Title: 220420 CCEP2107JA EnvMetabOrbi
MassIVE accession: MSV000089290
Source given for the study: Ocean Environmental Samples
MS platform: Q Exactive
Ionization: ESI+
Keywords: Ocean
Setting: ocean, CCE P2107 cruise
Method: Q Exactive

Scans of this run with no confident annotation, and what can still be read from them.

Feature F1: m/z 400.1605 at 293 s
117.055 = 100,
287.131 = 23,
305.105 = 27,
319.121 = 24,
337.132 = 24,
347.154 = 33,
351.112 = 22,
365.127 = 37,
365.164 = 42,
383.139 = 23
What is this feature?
The ion is C18H26NO9+. This scan alone may not settle the call.

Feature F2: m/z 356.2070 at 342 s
84.045 = 28 C4H6NO+,
93.070 = 49 C7H9+,
116.071 = 37 C5H10NO2+,
121.101 = 90 C9H13+,
144.066 = 61 C6H10NO3+,
176.092 = 100 C7H14NO4+,
261.113 = 24 C15H17O4+ loss of C3H13NO2,
307.118 = 22,
321.134 = 31,
339.144 = 33
Identity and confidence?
C18H30NO6+; most likely C18H29NO6 as [M+H]+. No structure assigned. (p = 0.83)

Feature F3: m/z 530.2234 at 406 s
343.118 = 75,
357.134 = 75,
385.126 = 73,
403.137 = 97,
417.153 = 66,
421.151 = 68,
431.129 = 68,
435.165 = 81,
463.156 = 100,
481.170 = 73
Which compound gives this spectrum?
Ion formula probably C24H36NO12+.

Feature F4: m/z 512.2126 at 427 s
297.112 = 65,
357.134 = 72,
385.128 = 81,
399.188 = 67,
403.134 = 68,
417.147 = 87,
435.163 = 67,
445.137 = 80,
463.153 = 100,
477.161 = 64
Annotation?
Ion formula probably C24H34NO11+.

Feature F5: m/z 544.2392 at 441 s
167.071 = 70 C9H11O3+,
297.112 = 72 C18H17O4+,
357.134 = 74,
385.127 = 66,
399.145 = 66 C22H23O7+,
417.155 = 100 C22H25O8+,
445.147 = 81,
449.188 = 80,
477.176 = 96 C24H29O10+ loss of CH9NO2,
495.194 = 77
Identity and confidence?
Ion formula probably C25H38NO12+. Another ion of the same compound would help confirm this. (p = 0.61)

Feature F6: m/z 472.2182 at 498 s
285.112 = 58,
303.123 = 53,
317.139 = 51,
331.118 = 52,
345.133 = 64 C19H21O6+,
363.144 = 71 C19H23O7+,
377.160 = 53 C20H25O7+ loss of C2H9NO3,
391.138 = 63 C20H23O8+ loss of C2H11NO2,
405.154 = 49 C21H25O8+ loss of CH9NO2,
423.162 = 100
Annotation?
C22H34NO10+; most likely C22H30O10 as [M+NH4]+. No structure assigned. (p = 0.92)

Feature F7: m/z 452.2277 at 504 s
297.149 = 44,
325.144 = 39 C20H21O4+,
343.155 = 38 C20H23O5+,
347.186 = 48 C20H27O5+,
357.170 = 68 C21H25O5+ loss of C2H9NO3,
385.165 = 51 C22H25O6+ loss of CH9NO2,
389.198 = 100,
403.176 = 78 C22H27O7+ loss of CH7NO,
417.190 = 43,
435.206 = 50
Annotation?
C23H34NO8+; most likely C23H30O8 as [M+NH4]+. No structure assigned. Class: Prenol lipids. (p = 0.98)

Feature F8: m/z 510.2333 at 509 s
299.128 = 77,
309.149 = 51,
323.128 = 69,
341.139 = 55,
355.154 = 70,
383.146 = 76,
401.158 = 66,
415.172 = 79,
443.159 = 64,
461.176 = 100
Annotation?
The ion is C25H36NO10+.
